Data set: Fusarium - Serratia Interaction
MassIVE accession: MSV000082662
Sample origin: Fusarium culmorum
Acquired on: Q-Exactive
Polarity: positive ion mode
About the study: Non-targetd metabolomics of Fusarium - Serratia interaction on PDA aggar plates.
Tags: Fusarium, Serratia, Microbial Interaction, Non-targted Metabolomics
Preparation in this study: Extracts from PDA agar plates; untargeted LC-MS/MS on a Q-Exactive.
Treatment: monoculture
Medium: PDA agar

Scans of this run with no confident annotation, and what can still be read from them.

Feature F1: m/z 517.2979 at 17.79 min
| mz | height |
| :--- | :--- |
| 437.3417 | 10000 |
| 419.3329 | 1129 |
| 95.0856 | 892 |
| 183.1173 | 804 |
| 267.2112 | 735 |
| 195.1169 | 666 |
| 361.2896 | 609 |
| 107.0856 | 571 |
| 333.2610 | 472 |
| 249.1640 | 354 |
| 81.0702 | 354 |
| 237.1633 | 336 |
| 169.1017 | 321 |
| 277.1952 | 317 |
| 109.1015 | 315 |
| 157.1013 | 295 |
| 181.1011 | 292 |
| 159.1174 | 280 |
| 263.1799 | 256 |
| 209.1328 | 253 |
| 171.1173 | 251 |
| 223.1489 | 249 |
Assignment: Neutral losses: SO3 to 437.3417. Formula candidates: C30H45O5S+, score 0.68. Under C30H45O5S+: fragment formulas: 437.3417 C30H45O2+, 419.3329 C30H43O+, 361.2896 C27H37+, 333.2610 C22H37S+, 267.2112 C20H27+, 195.1169 C15H15+, 183.1173 C14H15+, 107.0856 C8H11+, 95.0856 C7H11+. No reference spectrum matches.

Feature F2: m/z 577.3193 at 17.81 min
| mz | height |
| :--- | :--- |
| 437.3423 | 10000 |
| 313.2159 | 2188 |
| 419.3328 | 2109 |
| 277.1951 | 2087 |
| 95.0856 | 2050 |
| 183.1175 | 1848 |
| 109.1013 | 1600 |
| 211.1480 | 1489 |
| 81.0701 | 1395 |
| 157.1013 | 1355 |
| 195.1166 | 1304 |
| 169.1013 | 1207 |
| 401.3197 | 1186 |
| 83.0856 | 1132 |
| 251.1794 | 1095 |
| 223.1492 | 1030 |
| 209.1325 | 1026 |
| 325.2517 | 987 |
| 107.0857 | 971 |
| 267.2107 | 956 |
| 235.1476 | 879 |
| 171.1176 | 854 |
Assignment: Fragments with one fitting formula: 171.1176 C13H15+, 169.1013 C13H13+, 157.1013 C12H13+, 109.1013 C8H13+, 107.0857 C8H11+, 95.0856 C7H11+, 83.0856 C6H11+, 81.0701 C6H9+. Formula candidates: C35H45O7+, score 0.13. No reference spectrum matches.

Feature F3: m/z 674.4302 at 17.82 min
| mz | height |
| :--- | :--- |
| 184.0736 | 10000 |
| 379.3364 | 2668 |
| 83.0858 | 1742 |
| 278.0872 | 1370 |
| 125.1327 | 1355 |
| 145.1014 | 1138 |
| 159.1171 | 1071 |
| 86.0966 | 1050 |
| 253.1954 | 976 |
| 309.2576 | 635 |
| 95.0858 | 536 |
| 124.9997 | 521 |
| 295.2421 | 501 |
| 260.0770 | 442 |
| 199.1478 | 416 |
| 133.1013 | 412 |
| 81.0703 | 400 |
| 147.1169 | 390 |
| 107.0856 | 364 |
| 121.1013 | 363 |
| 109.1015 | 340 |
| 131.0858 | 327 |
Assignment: Fragments with one fitting formula: 159.1171 C12H15+, 145.1014 C11H13+, 125.1327 C9H17+, 95.0858 C7H11+, 86.0966 C5H12N+, 83.0858 C6H11+. Formula candidates: C35H66NO7P2+, score 0.41. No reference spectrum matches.

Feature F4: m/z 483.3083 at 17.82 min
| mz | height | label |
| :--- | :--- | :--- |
| 483.3080 | 10000 | C28H44NaO5+ (precursor) |
| 163.0730 | 1558 | C8H12NaO2+ |
| 423.2527 | 1388 | C25H36NaO4+ loss of C3H8O |
| 212.8383 | 351 |  |
| 465.2982 | 350 | C28H42NaO4+ loss of H2O |
Assignment: Likely formula C28H44O5 ([M+Na]+, ion C28H44NaO5+). This scan alone may not settle the call.

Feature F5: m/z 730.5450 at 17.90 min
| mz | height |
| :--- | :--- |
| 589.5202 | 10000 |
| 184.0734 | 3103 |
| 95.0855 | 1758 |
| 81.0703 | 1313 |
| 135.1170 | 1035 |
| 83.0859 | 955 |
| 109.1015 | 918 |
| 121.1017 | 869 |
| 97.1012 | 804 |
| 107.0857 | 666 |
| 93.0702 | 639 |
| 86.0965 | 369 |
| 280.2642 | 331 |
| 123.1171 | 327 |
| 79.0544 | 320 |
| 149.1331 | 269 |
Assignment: Fragments with one fitting formula: 135.1170 C10H15+, 121.1017 C9H13+, 109.1015 C8H13+, 107.0857 C8H11+, 97.1012 C7H13+, 95.0855 C7H11+, 93.0702 C7H9+, 83.0859 C6H11+, 81.0703 C6H9+. Formula: undetermined. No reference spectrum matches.

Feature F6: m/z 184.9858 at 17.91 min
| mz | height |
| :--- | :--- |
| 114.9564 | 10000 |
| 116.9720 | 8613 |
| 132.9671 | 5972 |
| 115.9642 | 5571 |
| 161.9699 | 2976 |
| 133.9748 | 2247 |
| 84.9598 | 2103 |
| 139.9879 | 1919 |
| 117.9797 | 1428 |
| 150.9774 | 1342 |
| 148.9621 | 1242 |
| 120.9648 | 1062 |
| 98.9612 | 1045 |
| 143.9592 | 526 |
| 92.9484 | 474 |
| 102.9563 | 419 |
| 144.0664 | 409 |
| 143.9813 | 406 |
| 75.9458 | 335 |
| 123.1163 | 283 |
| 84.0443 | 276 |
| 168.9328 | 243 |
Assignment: Reads as inorganic or metal-containing ion.

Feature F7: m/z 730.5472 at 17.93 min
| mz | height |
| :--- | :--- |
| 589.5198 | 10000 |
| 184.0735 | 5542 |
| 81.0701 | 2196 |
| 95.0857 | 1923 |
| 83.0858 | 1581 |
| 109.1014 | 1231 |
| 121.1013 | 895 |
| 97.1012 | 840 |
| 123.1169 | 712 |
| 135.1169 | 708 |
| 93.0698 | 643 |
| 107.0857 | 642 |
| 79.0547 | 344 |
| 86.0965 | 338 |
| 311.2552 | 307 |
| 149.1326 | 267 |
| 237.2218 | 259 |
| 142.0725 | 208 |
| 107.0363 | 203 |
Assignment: Fragments with one fitting formula: 135.1169 C10H15+, 123.1169 C9H15+, 121.1013 C9H13+, 109.1014 C8H13+, 107.0857 C8H11+, 97.1012 C7H13+, 95.0857 C7H11+, 93.0698 C7H9+, 83.0858 C6H11+, 81.0701 C6H9+. Formula: undetermined. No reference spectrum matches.

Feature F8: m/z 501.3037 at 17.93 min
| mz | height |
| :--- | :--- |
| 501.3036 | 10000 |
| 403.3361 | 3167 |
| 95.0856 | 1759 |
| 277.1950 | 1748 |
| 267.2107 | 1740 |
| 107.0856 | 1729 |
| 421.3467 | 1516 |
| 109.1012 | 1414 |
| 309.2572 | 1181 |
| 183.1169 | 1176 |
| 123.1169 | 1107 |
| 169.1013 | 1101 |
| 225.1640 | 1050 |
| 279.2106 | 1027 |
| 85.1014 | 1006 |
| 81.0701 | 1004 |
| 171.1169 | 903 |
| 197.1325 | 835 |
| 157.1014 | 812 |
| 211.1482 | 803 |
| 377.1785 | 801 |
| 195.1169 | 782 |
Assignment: Neutral losses: SO3 to 421.3467. Fragments with one fitting formula: 171.1169 C13H15+, 169.1013 C13H13+, 157.1014 C12H13+, 123.1169 C9H15+, 109.1012 C8H13+, 107.0856 C8H11+, 95.0856 C7H11+, 85.1014 C6H13+, 81.0701 C6H9+. Formula candidates: C30H45O4S+, score 0.31. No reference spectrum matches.
